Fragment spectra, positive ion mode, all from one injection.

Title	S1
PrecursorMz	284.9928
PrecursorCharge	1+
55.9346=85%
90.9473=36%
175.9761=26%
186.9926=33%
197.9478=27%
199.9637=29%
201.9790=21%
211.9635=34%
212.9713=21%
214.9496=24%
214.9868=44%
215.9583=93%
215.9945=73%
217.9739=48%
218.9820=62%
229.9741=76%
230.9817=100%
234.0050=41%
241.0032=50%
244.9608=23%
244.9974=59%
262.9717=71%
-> Reads as inorganic or metal-containing ion. (p = 0.80). Observed at 3.3 min.

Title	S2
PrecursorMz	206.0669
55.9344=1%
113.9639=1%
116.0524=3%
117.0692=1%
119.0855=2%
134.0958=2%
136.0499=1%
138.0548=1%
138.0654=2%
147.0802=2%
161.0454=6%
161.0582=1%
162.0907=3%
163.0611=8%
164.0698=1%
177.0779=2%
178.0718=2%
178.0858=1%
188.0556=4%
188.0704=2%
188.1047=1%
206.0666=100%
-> Likely formula C8H7N5O2 ([M+H]+, ion C8H8N5O2+). (p = 0.81). Observed at 3.3 min.
Peak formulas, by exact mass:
206.0666 C8H8N5O2+ (precursor)
188.0556 C8H6N5O+
178.0718 C7H8N5O+
164.0698 C7H8N4O+•
163.0611 C7H7N4O+
161.0454 C7H5N4O+
138.0654 C6H8N3O+
136.0499 C6H6N3O+

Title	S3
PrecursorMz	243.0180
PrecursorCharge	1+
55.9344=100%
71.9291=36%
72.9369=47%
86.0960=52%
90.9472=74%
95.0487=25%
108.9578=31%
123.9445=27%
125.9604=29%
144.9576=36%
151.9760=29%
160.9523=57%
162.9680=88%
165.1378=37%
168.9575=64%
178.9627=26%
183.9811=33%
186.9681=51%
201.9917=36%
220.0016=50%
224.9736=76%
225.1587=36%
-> Reads as inorganic or metal-containing ion. (p = 0.80). Observed at 3.5 min.

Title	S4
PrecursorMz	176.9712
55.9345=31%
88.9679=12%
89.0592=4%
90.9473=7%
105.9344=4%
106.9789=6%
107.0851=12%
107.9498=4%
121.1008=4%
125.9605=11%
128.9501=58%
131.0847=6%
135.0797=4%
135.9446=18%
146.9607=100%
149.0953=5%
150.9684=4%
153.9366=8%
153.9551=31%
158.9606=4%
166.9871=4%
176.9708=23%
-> Reads as inorganic or metal-containing ion. (p = 0.80). Observed at 3.6 min.

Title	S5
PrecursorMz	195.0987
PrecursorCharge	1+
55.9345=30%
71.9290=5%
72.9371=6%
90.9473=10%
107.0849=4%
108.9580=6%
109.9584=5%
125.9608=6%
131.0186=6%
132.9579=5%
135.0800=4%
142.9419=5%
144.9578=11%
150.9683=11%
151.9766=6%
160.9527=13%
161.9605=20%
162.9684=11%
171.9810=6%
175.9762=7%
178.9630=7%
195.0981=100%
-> Tentative composition C9H16NaO3+. The call may need more than this one scan. Observed at 3.6 min.

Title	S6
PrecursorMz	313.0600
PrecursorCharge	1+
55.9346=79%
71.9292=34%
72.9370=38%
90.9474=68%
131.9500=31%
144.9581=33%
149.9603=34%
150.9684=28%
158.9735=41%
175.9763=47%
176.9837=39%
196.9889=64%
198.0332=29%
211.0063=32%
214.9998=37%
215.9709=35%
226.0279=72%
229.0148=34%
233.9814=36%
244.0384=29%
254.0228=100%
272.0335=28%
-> Reads as iron adduct ion (FeC12H19NO5+). (p = 0.92). Observed at 3.7 min.

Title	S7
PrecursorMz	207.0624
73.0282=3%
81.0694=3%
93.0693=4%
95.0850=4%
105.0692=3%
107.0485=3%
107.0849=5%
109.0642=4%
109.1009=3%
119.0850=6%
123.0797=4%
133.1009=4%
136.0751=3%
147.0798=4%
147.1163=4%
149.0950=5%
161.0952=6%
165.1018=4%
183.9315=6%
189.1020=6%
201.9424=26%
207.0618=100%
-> Composition C9H12NaO4+; not identified further. This ion alone may not settle the call. Observed at 3.8 min.

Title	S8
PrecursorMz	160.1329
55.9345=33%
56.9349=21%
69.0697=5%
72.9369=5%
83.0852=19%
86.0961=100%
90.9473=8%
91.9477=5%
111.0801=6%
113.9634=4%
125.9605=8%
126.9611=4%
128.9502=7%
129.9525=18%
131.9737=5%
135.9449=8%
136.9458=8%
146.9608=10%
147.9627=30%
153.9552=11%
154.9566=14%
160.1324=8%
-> Composition C8H18NO2+; not identified further. Observed at 3.8 min.

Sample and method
Source given for the study: environmental samples
Method: laboratory 16
Material: algae extract
Extract: PPL solid-phase extraction
Data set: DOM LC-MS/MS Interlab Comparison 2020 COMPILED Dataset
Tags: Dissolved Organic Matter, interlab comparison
